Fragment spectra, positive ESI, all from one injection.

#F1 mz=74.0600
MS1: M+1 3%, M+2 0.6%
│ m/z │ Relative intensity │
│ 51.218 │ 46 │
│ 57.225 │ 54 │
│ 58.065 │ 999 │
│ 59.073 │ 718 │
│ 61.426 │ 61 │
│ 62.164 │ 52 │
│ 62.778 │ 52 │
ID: The ion is C3H8NO+. Elutes at 11.1 min. Collision energy 40.

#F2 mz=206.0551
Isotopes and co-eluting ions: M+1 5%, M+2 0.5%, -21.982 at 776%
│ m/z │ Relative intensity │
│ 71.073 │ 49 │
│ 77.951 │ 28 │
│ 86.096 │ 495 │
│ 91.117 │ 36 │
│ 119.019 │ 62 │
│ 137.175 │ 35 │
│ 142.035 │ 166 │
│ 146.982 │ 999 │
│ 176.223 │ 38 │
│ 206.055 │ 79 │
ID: [M+Na]+ of C5H14NO4P, probably Phosphocholine, C[N+](C)(C)CCOP(=O)([O-])O. Class: Organic phosphoric acids and derivatives. Elutes at 11.1 min. Collision energy 40.
Peak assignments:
- 206.055: C5H14NNaO4P+ (precursor)
- 146.982: C2H5NaO4P+ (loss of C3H9N)
- 86.096: C5H12N+
Ranked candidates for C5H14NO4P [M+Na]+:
- Phosphocholine, C[N+](C)(C)CCOP(=O)([O-])O 82%
- something else 18%

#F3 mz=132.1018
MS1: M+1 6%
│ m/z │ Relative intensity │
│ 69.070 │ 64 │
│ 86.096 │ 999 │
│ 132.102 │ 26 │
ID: Tentatively Isoleucine, CCC(C)C(N)C(=O)O or a related isomer (C6H13NO2, [M+H]+). Elutes at 11.1 min. Collision energy 40.
Peak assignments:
- 132.102: C6H14NO2+ (precursor)
- 86.096: C5H12N+ (loss of CH2O2)
- 69.070: C5H9+ (loss of CH5NO2)
Ranked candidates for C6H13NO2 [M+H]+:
- Isoleucine, CCC(C)C(N)C(=O)O 26%
- Leucine, CC(C)CC(N)C(=O)O 9%
- Norleucine, CCCCC(N)C(=O)O 3%
- something else 62%

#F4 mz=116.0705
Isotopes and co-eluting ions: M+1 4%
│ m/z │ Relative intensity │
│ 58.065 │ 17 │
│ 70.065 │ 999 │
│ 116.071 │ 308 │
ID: [M+H]+ of C5H9NO2; probably Proline, O=C(O)C1CCCN1 or a near isomer. Elutes at 11.2 min. Collision energy 40.
Peak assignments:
- 116.071: C5H10NO2+ (precursor)
- 70.065: C4H8N+ (loss of CH2O2)
Ranked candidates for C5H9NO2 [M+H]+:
- Proline, O=C(O)C1CCCN1 49%
- something else 51%

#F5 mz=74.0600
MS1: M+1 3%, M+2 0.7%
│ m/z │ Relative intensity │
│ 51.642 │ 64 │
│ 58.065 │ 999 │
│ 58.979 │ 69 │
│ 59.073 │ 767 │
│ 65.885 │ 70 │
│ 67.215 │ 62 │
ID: The ion is C3H8NO+. Elutes at 11.3 min. Collision energy 40.

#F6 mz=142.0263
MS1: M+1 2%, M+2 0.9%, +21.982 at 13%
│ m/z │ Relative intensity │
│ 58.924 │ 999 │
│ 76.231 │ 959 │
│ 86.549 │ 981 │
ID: Tentative composition C2H9NO4P+. This scan alone may not settle the call. Much of the strong signal is not assigned to this ion. Elutes at 11.3 min. Collision energy 40.

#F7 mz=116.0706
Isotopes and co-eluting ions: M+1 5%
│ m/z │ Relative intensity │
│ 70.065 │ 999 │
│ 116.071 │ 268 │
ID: Proline, O=C(O)C1CCCN1; C5H9NO2, [M+H]+. No standard was run. This scan alone may not settle the call. Elutes at 11.4 min. Collision energy 40.
Peak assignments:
- 116.071: C5H10NO2+ (precursor)
- 70.065: C4H8N+ pyrrolinium (proline/pyrrolidine immonium)
Ranked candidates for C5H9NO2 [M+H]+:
- Proline, O=C(O)C1CCCN1 90%
- something else 10%

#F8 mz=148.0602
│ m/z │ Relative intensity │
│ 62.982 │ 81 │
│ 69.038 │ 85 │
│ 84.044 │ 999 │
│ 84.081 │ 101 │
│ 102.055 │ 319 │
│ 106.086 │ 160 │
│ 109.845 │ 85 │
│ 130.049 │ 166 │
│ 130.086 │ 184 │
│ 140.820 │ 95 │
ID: [M+H]+ of C5H9NO4, probably glutamic acid, NC(CCC(=O)O)C(=O)O. The spectrum may be mixed. Elutes at 11.4 min. Collision energy 40.
Peak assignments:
- 130.049: C5H8NO3+ (loss of H2O)
- 102.055: C4H8NO2+ (loss of CH2O2)
- 84.044: C4H6NO+ (loss of CH2O2 + H2O)
Ranked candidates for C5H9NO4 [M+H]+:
- glutamic acid, NC(CCC(=O)O)C(=O)O 78%
- something else 22%

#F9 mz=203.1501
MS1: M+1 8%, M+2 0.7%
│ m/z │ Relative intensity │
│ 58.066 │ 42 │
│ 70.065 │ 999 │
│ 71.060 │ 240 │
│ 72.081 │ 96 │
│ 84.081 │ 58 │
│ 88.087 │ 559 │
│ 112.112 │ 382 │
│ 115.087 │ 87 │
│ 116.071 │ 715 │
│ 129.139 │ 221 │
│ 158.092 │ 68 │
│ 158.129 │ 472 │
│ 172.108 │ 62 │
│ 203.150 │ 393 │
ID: Tentatively Symmetric dimethylarginine, CN=C(NC)NCCCC(N)C(=O)O (C8H18N4O2, [M+H]+). Elutes at 11.4 min. Collision energy 40.
Peak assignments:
- 203.150: C8H19N4O2+ (precursor)
- 172.108: C7H14N3O2+ (loss of CH5N)
- 158.129: C7H16N3O+ (loss of CH3NO)
- 158.092: C6H12N3O2+ (loss of C2H7N)
- 129.139: C7H17N2+ (loss of CH2N2O2)
- 116.071: C5H10NO2+ (loss of C3H9N3)
- 115.087: C5H11N2O+ (loss of C3H8N2O)
- 112.112: C7H14N+ (loss of CH5N3O2)
- 88.087: C3H10N3+
- 84.081: C5H10N+
- 72.081: C4H10N+
- 71.060: C3H7N2+
- 70.065: C4H8N+
- 58.066: C3H8N+
Ranked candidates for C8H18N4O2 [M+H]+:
- Symmetric dimethylarginine, CN=C(NC)NCCCC(N)C(=O)O 52%
- N,N-dimethylarginine, [H]N=C(NCCCC(N)C(=O)O)N(C)C 12%
- something else 36%

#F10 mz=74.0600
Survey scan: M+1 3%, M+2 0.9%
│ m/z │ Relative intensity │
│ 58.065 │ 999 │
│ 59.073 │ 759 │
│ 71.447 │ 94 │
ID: The ion is C3H8NO+. Elutes at 11.5 min. Collision energy 40.

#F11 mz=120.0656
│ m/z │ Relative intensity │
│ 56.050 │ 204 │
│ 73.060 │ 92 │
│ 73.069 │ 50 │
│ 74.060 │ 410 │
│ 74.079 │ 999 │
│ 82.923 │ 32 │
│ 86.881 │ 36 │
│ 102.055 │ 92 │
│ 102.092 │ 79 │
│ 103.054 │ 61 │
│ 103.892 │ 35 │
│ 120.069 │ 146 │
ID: The ion is C4H10NO3+. The spectrum may be mixed. Elutes at 11.6 min. Collision energy 40.

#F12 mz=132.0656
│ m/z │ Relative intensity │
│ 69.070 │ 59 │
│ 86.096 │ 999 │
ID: The ion is C5H10NO3+. This scan alone may not settle the call. Much of the strong signal is not assigned to this ion. The spectrum may be mixed. Elutes at 11.7 min. Collision energy 40.

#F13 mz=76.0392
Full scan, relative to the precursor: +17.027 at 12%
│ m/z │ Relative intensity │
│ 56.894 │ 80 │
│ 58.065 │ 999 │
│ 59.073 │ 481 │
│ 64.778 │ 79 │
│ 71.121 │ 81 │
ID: The ion is C2H6NO2+. Much of the strong signal is not assigned to this ion. Elutes at 11.7 min. Collision energy 40.

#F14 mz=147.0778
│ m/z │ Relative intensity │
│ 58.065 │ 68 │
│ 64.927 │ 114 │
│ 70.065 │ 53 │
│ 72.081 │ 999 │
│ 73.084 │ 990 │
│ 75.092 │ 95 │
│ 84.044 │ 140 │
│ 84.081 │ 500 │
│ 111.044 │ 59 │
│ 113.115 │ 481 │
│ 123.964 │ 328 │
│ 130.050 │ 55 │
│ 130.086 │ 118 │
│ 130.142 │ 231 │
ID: Small ions: 130.050 C5H8NO3+, 84.081 C5H10N+, 84.044 C4H6NO+, 75.092 C3H11N2+, 72.081 C4H10N+, 70.065 C4H8N+, 58.065 C3H8N+. The spectrum may be mixed. Elutes at 11.7 min. Collision energy 40.

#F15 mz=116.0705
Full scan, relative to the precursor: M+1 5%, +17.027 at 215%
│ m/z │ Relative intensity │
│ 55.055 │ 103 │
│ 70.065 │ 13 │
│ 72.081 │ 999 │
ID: The ion is C5H10NO2+. Elutes at 11.8 min. Collision energy 40.
Peak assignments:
- 72.081: C4H10N+ (loss of CO2)
- 55.055: C4H7+ (loss of CH3NO2)

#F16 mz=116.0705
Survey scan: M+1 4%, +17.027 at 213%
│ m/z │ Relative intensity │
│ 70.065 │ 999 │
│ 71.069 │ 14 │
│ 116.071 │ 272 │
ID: [M+H]+ of C5H9NO2, probably Proline, O=C(O)C1CCCN1. Elutes at 11.8 min. Collision energy 40.
Peak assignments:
- 116.071: C5H10NO2+ (precursor)
- 70.065: C4H8N+ pyrrolinium (proline/pyrrolidine immonium)
Ranked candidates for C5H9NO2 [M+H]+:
- Proline, O=C(O)C1CCCN1 77%
- something else 23%

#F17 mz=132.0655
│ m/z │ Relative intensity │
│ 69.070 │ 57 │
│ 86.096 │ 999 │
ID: The ion is C5H10NO3+. This scan alone may not settle the call. Much of the strong signal is not assigned to this ion. The spectrum may be mixed. Elutes at 11.9 min. Collision energy 40.

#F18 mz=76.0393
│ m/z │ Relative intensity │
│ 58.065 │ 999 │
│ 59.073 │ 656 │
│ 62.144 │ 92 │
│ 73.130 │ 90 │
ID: The ion is C2H6NO2+. Much of the strong signal is not assigned to this ion. Elutes at 11.9 min. Collision energy 40.

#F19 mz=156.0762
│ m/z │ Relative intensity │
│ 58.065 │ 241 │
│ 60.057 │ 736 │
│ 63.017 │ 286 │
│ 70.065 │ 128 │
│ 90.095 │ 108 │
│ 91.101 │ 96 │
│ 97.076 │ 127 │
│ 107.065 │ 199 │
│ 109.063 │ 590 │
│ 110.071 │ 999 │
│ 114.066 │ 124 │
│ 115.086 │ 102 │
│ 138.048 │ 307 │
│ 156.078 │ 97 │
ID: [M+H]+ of C6H9N3O2, probably histidine, NC(Cc1c[nH]cn1)C(=O)O. Class: Carboxylic acids and derivatives. The spectrum may be mixed. Elutes at 12.0 min. Collision energy 40.
Peak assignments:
- 156.078: C6H10N3O2+ (precursor)
- 114.066: C4H8N3O+ (loss of C2H2O)
- 110.071: C5H8N3+ histidine immonium
- 109.063: C5H7N3+•
- 97.076: C5H9N2+ (loss of CHNO2)
- 70.065: C4H8N+ (loss of C2H2N2O2)
- 58.065: C3H8N+ (loss of C3H2N2O2)
Ranked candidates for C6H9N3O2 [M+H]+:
- histidine, NC(Cc1c[nH]cn1)C(=O)O 82%
- something else 18%

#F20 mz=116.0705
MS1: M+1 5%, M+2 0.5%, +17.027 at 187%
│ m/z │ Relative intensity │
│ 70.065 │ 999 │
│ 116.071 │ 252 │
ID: Ion C5H10NO2+, likely [M+H]+ of C5H9NO2; structure open. This scan alone may not settle the call. Elutes at 12.0 min. Collision energy 40.
Peak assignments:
- 116.071: C5H10NO2+ (precursor)
- 70.065: C4H8N+ (loss of CH2O2)
Ranked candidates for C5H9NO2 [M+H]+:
- Proline, O=C(O)C1CCCN1 32%
- Allylglycine, C=CCC(N)C(=O)O 3%
- something else 65%

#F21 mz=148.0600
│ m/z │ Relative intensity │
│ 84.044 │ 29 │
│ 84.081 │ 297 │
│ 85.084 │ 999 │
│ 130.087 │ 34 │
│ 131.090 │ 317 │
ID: The ion is C5H10NO4+. Much of the strong signal is not assigned to this ion. The spectrum may be mixed. Elutes at 12.1 min. Collision energy 40.

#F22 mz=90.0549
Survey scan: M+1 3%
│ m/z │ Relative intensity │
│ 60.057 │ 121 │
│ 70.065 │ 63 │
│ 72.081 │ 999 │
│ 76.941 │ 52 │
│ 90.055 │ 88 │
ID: The ion is C3H8NO2+. Elutes at 12.1 min. Collision energy 40.

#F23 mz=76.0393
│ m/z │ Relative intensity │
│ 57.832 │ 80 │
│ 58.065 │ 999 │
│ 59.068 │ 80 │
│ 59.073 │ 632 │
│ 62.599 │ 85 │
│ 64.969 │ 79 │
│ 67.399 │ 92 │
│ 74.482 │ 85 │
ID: The ion is C2H6NO2+. Much of the strong signal is not assigned to this ion. Elutes at 12.1 min. Collision energy 40.

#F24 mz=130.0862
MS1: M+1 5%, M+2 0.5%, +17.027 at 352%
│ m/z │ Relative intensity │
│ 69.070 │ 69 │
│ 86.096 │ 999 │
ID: The ion is C6H12NO2+. Elutes at 12.1 min. Collision energy 40.
Peak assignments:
- 86.096: C5H12N+ (loss of CO2)
- 69.070: C5H9+ (loss of CH3NO2)

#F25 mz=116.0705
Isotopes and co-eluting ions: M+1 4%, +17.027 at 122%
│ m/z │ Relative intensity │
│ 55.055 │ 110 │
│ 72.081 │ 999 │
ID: The ion is C5H10NO2+. May be an in-source fragment. Elutes at 12.2 min. Collision energy 40.
Peak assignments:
- 72.081: C4H10N+ (loss of CO2)
- 55.055: C4H7+ (loss of CH3NO2)

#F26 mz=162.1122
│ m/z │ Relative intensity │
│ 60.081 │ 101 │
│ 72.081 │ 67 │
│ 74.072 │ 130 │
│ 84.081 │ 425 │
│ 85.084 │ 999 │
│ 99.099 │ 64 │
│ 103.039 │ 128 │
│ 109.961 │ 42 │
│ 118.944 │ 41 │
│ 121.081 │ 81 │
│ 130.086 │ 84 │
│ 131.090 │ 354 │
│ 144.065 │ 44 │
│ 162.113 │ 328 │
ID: Tentative composition C7H16NO3+. Much of the strong signal is not assigned to this ion. The spectrum may be mixed. Elutes at 12.2 min. Collision energy 40.

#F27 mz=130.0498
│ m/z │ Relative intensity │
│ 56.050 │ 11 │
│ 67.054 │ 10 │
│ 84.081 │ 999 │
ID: Tentative composition C5H8NO3+. Much of the strong signal is not assigned to this ion. The spectrum may be mixed. Elutes at 12.2 min. Collision energy 40.

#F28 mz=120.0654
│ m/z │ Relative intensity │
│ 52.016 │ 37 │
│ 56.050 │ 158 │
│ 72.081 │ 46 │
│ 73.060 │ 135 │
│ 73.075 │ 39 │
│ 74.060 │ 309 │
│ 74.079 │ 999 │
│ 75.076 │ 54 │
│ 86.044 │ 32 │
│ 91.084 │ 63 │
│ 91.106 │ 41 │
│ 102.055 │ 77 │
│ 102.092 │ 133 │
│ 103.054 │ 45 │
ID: The ion is C4H10NO3+. The spectrum may be mixed. Elutes at 12.2 min. Collision energy 40.

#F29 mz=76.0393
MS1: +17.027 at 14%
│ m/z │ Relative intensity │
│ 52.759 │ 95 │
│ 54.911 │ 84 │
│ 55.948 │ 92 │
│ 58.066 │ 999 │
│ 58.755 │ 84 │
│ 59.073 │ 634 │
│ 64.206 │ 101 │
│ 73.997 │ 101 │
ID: The ion is C2H6NO2+. Much of the strong signal is not assigned to this ion. Elutes at 12.3 min. Collision energy 40.

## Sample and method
Organism: Mus musculus
Mass spectrometer: Thermo Q Exactive Orbitrap
Study design: Tests whether myeloid arginase-1 activity drives arginine depletion in the pancreatic tumor microenvironment. Orthotopic pancreatic tumors were grown in myeloid Arg1 knockout mice versus floxed controls, or in mice given the arginase inhibitor CB-1158 versus vehicle. Amino acids in tumor interstitial fluid were measured.
Run details: genotype: control (Arg1fl/fl); material: tumor interstitial fluid (pancreatic ductal adenocarcinoma); chromatography: HILIC; XBridge Amide (100 x 4.6mm,3.5um)
Study: HPLC-MS-MS analysis amino acid levels in PDAC IF samples upon arginase inhibition
